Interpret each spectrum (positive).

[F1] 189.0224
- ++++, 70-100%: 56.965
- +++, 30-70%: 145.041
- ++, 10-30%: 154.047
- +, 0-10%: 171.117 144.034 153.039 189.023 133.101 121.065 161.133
Unassigned. Eluted at 216 s.

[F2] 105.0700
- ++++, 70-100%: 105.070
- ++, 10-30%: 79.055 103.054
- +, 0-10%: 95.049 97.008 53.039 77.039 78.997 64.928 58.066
The ion is C8H9+. Eluted at 216 s.

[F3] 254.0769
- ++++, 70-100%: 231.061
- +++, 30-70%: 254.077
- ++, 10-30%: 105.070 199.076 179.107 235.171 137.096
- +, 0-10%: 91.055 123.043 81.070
Low-mass fragments fit 105.070 C8H9+. Eluted at 216 s.

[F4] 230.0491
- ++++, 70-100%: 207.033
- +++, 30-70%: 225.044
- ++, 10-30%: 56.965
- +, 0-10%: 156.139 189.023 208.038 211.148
Reads as siloxane background ion. Eluted at 217 s.

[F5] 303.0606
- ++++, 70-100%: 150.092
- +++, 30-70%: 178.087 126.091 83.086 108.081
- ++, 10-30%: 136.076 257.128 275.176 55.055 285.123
Low-mass fragments fit 136.076 C8H10NO+, 108.081 C7H10N+, 83.086 C6H11+, 55.055 C4H7+. Commonly read as 136.076 (tyrosine immonium), though other structures fit. Eluted at 218 s.

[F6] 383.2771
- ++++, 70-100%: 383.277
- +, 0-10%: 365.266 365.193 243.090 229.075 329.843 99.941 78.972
Best ion formula, uncertain: C20H40NaO5+. A better scan would help confirm this. Eluted at 219 s.

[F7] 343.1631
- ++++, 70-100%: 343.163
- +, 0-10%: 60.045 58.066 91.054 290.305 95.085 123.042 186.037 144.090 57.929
Best ion formula, uncertain: C17H24N2NaO4+. A better scan would help confirm this. Eluted at 220 s.
Fragment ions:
- 343.163 precursor
- 123.042 C5H8NaO2+
- 95.085 C7H11+
- 91.054 C7H7+
- 60.045 C2H6NO+
- 58.066 C3H8N+

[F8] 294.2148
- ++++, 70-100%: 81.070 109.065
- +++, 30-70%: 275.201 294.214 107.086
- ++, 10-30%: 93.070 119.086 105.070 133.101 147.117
The ion is C18H29O3+. What was isolated is the M+1 isotope of that ion. Eluted at 220 s.

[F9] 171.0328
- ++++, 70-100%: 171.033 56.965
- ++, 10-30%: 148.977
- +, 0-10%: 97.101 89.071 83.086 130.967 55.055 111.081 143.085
Low-mass fragments fit 55.055 C4H7+. Eluted at 222 s.

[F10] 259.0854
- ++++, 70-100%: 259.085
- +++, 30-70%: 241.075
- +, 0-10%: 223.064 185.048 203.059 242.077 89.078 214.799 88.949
Reads as metal adduct ion. Eluted at 222 s.

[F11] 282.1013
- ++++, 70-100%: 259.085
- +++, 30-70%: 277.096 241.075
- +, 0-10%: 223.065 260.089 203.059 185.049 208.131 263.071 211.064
Reads as metal adduct ion. Eluted at 222 s.

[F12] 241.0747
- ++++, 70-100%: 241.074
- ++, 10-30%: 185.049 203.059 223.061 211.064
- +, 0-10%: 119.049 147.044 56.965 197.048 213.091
Neutral losses: CH2O to 211.064. Eluted at 222 s.

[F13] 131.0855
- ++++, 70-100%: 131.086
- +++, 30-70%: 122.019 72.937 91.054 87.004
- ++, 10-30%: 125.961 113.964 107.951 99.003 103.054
Neutral losses: C2H4 to 103.054. Low-mass fragments fit 103.054 C8H7+, 91.054 C7H7+. Commonly read as 91.054 (benzyl or tropylium), though other structures fit. Eluted at 223 s.

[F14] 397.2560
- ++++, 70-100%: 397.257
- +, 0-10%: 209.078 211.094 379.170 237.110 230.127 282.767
Best ion formula, uncertain: C20H38NaO6+. A better scan would help confirm this. Eluted at 223 s.
Fragment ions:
- 397.257 precursor
- 237.110 C11H18NaO4+
- 211.094 C9H16NaO4+
- 209.078 C9H14NaO4+

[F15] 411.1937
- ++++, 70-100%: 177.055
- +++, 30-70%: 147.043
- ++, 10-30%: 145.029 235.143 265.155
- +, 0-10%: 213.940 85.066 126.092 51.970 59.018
Likely COc1cc(C=CC(=O)NCCCCNC(=O)C=Cc2ccc(O)cc2)ccc1O (C23H26N2O5, [M+H]+). Class: Cinnamic acids and derivatives. Eluted at 224 s.
Candidates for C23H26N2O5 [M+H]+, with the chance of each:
- COc1cc(C=CC(=O)NCCCCNC(=O)C=Cc2ccc(O)cc2)ccc1O: 71%
- Coumaroyl feruloylputrescine, COc1cc(C=CC(=O)N(CCCCN)C(=O)C=Cc2ccc(O)cc2)ccc1O: 4%
- not listed: 25%
Fragment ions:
- 265.155 C14H21N2O3+
- 177.055 C10H9O3+ feruloyl acylium
- 147.043 C9H7O2+ coumaroyl acylium
- 145.029 C9H5O2+
- 126.092 C7H12NO+

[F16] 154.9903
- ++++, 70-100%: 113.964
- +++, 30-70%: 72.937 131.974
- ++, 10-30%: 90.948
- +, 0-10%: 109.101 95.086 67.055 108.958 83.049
Reads as inorganic or metal-containing ion. Eluted at 225 s.

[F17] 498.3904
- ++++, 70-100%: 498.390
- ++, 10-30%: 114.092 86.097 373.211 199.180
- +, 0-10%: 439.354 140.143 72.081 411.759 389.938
Best ion formula, uncertain: C27H52N3O5+. A better scan would help confirm this. Eluted at 229 s.
Fragment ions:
- 498.390 precursor
- 439.354 C25H47N2O4+ (loss of C2H5NO)
- 140.143 C9H18N+
- 114.092 C6H12NO+
- 86.097 C5H12N+
- 72.081 C4H10N+

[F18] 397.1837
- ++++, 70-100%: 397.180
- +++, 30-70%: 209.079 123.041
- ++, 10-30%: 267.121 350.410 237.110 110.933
C18H30NaO8+; most likely C18H30O8 as [M+Na]+. No structure assigned. Eluted at 229 s.
Fragment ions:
- 397.180 precursor
- 267.121 C12H20NaO5+
- 237.110 C11H18NaO4+
- 209.079 C9H14NaO4+
- 123.041 C5H8NaO2+

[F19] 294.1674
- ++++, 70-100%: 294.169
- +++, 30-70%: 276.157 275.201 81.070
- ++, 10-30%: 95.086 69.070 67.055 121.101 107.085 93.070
Neutral losses: H2O to 276.157. Low-mass fragments fit 121.101 C9H13+, 107.085 C8H11+, 95.086 C7H11+, 93.070 C7H9+, 81.070 C6H9+, 69.070 C5H9+, 67.055 C5H7+. Eluted at 229 s.

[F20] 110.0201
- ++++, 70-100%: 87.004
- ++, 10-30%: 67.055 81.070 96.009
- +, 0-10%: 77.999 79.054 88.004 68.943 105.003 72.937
Reads as magnesium adduct ion (MgC2H4N3O+). A better scan would help confirm this. Eluted at 230 s.

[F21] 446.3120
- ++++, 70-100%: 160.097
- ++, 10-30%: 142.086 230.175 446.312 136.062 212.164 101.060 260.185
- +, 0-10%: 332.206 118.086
Best ion formula, uncertain: C23H44NO7+. Eluted at 230 s.
Candidates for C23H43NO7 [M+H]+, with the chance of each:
- CCC1CCC(C)C(OC2C(C)CC(C)C(OC3OCC(C)(O)C(NC)C3O)C2O)O1: 33%
- not listed: 67%
Fragment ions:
- 446.312 precursor
- 332.206 C16H30NO6+
- 260.185 C13H26NO4+
- 230.175 C12H24NO3+
- 212.164 C12H22NO2+
- 160.097 C7H14NO3+
- 142.086 C7H12NO2+
- 118.086 C5H12NO2+
- 101.060 C5H9O2+

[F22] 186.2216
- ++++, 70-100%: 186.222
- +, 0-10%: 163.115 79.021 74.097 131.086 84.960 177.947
Best ion formula, uncertain: C12H28N+. Eluted at 237 s.

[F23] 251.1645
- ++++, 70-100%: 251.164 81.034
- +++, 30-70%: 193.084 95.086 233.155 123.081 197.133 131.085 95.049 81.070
C15H23O3+; most likely C15H22O3 as [M+H]+. No structure assigned. Eluted at 239 s.
Candidates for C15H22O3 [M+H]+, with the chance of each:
- 11-(furan-2-yl)undec-9-enoic acid, O=C(O)CCCCCCCC=CCc1ccco1: 26%
- C=CCCCCCCCC(=O)OCc1ccco1 (in silico): 4%
- not listed: 70%
Fragment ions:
- 251.164 precursor
- 197.133 C15H17+ (loss of 3 H2O)
- 131.085 C10H11+
- 123.081 C8H11O+
- 95.086 C7H11+
- 95.049 C6H7O+
- 81.070 C6H9+
- 81.034 C5H5O+

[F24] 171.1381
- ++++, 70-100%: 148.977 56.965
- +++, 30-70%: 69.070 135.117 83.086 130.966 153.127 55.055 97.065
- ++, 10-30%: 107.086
C10H19O2+; most likely C10H18O2 as [M+H]+. No structure assigned. Eluted at 248 s.
Fragment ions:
- 153.127 C10H17O+ (loss of H2O)
- 135.117 C10H15+ (loss of 2 H2O)
- 107.086 C8H11+ (loss of C2H8O2)
- 97.065 C6H9O+ (loss of C4H10O)
- 83.086 C6H11+ (loss of C4H8O2)
- 69.070 C5H9+
- 55.055 C4H7+

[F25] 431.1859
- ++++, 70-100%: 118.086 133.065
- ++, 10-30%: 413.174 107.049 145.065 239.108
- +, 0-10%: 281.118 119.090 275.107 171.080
The ion is C27H27O5+. A better scan would help confirm this. Eluted at 248 s.
Fragment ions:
- 413.174 C27H25O4+ (loss of H2O)
- 281.118 C18H17O3+
- 275.107 C19H15O2+
- 239.108 C16H15O2+
- 171.080 C12H11O+
- 145.065 C10H9O+
- 133.065 C9H9O+
- 107.049 C7H7O+

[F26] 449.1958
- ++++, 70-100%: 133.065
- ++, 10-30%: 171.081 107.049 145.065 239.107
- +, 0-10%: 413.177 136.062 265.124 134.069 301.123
C27H29O6+; most likely C27H28O6 as [M+H]+. No structure assigned. Eluted at 248 s.
Fragment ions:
- 301.123 C21H17O2+
- 239.107 C16H15O2+
- 171.081 C12H11O+
- 145.065 C10H9O+
- 133.065 C9H9O+
- 107.049 C7H7O+

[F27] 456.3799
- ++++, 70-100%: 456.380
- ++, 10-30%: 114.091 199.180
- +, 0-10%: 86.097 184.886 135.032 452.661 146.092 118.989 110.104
C25H50N3O4+; most likely C25H49N3O4 as [M+H]+. No structure assigned. A better scan would help confirm this. Eluted at 249 s.
Candidates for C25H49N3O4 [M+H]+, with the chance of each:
- CC(=O)NCCCCNCCCCCNC(=O)CCCCCCCCCCCCC(=O)O (in silico): 15%
- not listed: 85%
Fragment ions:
- 456.380 precursor
- 199.180 C11H23N2O+
- 146.092 C5H12N3O2+
- 135.032 C7H5NO2+•
- 114.091 C6H12NO+
- 86.097 C5H12N+

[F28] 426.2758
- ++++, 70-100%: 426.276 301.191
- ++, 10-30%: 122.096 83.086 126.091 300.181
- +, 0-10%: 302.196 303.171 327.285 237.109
Best ion formula, uncertain: C25H36N3O3+. Eluted at 249 s.
Fragment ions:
- 426.276 precursor
- 303.171 C17H23N2O3+
- 301.191 C18H25N2O2+
- 126.091 C7H12NO+
- 122.096 C8H12N+
- 83.086 C6H11+

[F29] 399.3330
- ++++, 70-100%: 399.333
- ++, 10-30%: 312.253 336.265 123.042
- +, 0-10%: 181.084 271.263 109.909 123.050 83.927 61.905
C21H43N4O3+; most likely C21H42N4O3 as [M+H]+. No structure assigned. A better scan would help confirm this. Eluted at 255 s.
Fragment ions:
- 399.333 precursor
- 336.265 C19H34N3O2+ (loss of C2H9NO)
- 312.253 C18H34NO3+ (loss of C3H9N3)
- 271.263 C17H35O2+
- 123.042 C5H5N3O+•

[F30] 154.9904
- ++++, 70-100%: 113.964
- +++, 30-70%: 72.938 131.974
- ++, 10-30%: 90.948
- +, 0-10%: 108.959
Reads as inorganic or metal-containing ion. Eluted at 256 s.

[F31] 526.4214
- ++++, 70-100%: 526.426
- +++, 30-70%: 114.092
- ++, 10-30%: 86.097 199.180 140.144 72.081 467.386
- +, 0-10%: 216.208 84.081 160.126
Formula candidates: C29H56N3O5+ (score 0.77, explains 95%). If right, neutral C29H55N3O5, [M+H]+. Under C29H56N3O5+: peaks explained: 467.386 C27H51N2O4+, 216.208 C11H26N3O+, 199.180 C11H23N2O+, 140.144 C9H18N+, 114.092 C6H12NO+, 86.097 C5H12N+, 84.081 C5H10N+, 72.081 C4H10N+. Eluted at 257 s.

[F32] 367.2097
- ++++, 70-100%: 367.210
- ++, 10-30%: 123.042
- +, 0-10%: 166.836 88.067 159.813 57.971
Best ion formula, uncertain: C18H32NaO6+. Eluted at 257 s.

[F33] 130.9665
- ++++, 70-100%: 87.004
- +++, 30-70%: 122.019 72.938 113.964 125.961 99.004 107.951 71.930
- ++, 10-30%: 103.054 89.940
Reads as iron adduct ion (FeC2H5NO2+). Eluted at 259 s.

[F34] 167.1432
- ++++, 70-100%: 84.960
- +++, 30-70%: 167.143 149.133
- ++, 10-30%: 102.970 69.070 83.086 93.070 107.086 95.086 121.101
The ion is C11H19O+. Eluted at 262 s.
Fragment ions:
- 167.143 precursor
- 149.133 C11H17+ (loss of H2O)
- 121.101 C9H13+ (loss of C2H6O)
- 107.086 C8H11+ (loss of C3H8O)
- 95.086 C7H11+ (loss of C4H8O)
- 93.070 C7H9+ (loss of C4H10O)
- 83.086 C6H11+ (loss of C5H8O)
- 69.070 C5H9+ (loss of C6H10O)

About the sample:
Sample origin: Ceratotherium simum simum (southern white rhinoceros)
MS platform: Q Exactive
Study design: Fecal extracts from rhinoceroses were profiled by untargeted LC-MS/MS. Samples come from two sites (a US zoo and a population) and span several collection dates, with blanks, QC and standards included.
Health: healthy
Material: feces
Sex: female
Setting: zoo
Method: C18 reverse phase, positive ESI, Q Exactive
Latitude and longitude as deposited: 32.88 N, 117.23 W
Extract: methanol-water (1:1)
Dataset: SD Zoo - Rhino fecal samples 2019
Accession: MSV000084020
